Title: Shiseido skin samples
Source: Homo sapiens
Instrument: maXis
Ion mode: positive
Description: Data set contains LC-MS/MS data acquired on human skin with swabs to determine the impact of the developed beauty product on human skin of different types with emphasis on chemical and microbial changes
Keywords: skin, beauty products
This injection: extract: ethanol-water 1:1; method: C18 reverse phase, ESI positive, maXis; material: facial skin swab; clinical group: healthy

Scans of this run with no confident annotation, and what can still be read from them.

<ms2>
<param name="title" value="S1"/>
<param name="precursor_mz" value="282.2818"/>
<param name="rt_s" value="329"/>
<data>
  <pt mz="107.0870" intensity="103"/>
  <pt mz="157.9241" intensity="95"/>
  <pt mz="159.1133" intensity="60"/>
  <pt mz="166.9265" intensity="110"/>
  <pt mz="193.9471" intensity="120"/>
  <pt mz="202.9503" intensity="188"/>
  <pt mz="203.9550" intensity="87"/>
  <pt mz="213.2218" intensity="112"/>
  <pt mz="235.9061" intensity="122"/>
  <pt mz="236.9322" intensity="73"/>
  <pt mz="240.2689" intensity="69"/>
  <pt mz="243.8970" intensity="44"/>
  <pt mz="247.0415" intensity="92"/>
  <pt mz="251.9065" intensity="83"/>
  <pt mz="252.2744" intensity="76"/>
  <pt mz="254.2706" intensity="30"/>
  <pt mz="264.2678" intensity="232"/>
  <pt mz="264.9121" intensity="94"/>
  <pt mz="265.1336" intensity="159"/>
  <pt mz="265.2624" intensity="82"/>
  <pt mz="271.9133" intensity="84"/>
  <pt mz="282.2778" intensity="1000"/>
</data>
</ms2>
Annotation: Ion formula probably C18H36NO+. A better scan would help confirm this.

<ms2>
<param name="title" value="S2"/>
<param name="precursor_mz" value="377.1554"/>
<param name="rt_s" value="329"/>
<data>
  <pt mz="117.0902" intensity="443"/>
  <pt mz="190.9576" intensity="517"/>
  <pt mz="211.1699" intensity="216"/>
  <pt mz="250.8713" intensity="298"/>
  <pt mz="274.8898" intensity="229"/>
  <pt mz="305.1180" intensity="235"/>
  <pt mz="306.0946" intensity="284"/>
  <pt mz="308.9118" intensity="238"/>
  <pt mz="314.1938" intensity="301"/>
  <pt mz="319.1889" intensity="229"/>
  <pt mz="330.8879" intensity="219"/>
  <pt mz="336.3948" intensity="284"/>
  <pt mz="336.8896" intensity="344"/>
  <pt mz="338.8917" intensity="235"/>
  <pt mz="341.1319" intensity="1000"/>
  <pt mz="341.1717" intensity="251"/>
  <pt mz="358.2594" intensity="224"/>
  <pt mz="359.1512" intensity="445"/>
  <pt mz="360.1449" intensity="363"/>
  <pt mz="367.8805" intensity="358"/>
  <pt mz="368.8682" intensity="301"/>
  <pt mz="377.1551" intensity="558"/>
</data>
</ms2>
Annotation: Losses from the precursor: 2 H2O to 341.1319. Formula: undetermined. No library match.

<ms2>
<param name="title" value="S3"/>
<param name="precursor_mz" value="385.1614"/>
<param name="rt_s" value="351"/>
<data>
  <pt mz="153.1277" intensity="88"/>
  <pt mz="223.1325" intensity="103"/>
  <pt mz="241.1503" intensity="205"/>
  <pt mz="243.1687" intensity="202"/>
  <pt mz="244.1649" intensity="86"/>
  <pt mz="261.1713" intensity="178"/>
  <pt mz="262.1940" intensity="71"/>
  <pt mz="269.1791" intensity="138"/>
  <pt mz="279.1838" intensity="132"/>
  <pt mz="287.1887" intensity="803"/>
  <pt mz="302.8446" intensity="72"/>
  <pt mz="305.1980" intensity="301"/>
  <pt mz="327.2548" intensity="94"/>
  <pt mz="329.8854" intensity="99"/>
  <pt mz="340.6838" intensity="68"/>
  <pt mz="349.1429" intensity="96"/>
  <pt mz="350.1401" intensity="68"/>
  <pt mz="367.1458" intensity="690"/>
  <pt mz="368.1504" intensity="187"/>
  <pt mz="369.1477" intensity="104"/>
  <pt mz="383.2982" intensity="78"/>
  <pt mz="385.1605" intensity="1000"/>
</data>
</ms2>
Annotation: Losses from the precursor: 2 H2O to 349.1429, HPO3 to 305.1980. Formula: undetermined. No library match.

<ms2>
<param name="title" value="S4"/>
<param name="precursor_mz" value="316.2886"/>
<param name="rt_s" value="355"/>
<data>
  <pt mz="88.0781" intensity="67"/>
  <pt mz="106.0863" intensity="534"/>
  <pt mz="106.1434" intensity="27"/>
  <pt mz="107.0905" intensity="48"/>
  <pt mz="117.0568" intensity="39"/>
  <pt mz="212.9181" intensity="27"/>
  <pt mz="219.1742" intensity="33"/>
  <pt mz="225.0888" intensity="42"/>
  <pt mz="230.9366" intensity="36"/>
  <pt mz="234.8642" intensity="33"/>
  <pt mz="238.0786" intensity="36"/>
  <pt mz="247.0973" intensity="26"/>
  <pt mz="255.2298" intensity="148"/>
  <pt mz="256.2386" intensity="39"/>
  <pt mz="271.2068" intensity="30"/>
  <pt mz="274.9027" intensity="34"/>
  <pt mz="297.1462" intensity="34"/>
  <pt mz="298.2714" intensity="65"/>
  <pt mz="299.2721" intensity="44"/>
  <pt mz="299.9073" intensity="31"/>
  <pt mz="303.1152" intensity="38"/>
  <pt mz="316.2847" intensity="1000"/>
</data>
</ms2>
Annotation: Ion formula probably C18H38NO3+. A better scan would help confirm this.
Ranked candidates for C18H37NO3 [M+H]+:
N,N-bis(2-hydroxyethyl)tetradecanamide, CCCCCCCCCCCCCC(=O)N(CCO)CCO (0.22)
other (0.78)
Peaks:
106.0863 C4H12NO2+
255.2298 C16H31O2+ (C2H7NO lost)
298.2714 C18H36NO2+ (H2O lost)
316.2847 C18H38NO3+ (precursor)

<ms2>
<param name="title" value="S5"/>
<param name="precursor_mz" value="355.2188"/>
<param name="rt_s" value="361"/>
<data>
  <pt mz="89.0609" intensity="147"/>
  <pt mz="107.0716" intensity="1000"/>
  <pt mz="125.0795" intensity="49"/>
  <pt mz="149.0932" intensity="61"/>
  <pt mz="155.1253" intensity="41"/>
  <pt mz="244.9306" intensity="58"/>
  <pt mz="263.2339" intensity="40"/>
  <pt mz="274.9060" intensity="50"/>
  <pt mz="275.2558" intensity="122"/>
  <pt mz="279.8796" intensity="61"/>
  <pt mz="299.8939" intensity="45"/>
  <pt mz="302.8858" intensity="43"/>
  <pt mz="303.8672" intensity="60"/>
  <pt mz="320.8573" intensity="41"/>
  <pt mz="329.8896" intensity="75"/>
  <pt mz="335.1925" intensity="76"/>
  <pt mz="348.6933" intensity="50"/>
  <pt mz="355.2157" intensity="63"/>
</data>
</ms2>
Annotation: [M+H]+ of C16H34O6S; a weak lead is 2-(2-dodecoxyethoxy)ethyl hydrogen sulfate, CCCCCCCCCCCCOCCOCCOS(=O)(=O)O or something close to it. A better scan would help confirm this.
Ranked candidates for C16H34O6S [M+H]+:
2-(2-dodecoxyethoxy)ethyl hydrogen sulfate, CCCCCCCCCCCCOCCOCCOS(=O)(=O)O (0.59)
other (0.41)
Peaks:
89.0609 C4H9O2+
107.0716 C4H11O3+
275.2558 C16H35O3+ (SO3 lost)
355.2157 C16H35O6S+ (precursor)

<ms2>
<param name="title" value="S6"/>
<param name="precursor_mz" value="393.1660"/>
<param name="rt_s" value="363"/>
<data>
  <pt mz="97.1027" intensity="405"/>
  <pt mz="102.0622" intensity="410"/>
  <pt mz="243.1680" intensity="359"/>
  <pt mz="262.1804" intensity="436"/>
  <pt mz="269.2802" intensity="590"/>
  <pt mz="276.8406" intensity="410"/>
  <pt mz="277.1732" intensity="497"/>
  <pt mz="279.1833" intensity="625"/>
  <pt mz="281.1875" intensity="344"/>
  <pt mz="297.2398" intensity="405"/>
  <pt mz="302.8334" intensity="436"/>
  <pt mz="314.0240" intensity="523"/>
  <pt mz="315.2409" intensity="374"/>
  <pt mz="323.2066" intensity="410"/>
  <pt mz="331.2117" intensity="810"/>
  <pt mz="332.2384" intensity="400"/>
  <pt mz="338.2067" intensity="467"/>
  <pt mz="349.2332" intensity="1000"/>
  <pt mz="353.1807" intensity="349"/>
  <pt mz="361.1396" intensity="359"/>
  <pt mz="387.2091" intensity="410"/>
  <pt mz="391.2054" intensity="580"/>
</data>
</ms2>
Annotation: Losses from the precursor: CH4O to 361.1396. Fragments with one fitting formula: 97.1027 C7H13+. Formula: undetermined. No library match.

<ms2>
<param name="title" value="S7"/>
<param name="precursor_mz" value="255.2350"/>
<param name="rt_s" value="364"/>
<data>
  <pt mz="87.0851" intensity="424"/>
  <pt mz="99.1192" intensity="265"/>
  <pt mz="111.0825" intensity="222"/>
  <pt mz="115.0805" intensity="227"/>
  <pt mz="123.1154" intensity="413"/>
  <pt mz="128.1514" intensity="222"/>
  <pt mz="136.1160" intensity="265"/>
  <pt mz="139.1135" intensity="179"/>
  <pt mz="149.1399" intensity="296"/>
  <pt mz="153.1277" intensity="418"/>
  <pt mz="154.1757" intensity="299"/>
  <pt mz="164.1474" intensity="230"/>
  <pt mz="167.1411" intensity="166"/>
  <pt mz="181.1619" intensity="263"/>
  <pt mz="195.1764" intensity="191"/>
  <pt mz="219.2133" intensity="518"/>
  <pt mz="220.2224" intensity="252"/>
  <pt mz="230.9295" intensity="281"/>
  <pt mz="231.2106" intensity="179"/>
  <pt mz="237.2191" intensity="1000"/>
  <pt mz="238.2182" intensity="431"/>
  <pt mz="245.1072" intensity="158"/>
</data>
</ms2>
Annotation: Ion formula probably C16H31O2+. A better scan would help confirm this. Some main peaks are unassigned, so the spectrum may be mixed.

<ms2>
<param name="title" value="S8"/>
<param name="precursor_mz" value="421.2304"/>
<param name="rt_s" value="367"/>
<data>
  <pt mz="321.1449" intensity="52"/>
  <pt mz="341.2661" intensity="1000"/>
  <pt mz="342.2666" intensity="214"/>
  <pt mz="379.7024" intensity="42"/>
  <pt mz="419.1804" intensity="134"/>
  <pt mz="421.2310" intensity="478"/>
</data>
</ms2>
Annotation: Tentatively Tri(butoxyethyl)phosphate, CCCCOCCOP(=O)(OCCOCCCC)OCCOCCCC (C18H39O7P, [M+Na]+). A better scan would help confirm this.
Ranked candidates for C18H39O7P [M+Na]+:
Tri(butoxyethyl)phosphate, CCCCOCCOP(=O)(OCCOCCCC)OCCOCCCC (0.64)
other (0.36)
Peaks:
321.1449 C12H27NaO6P+ (C6H12O lost)
341.2661 C18H38NaO4+ (HPO3 lost)
421.2310 C18H39NaO7P+ (precursor)
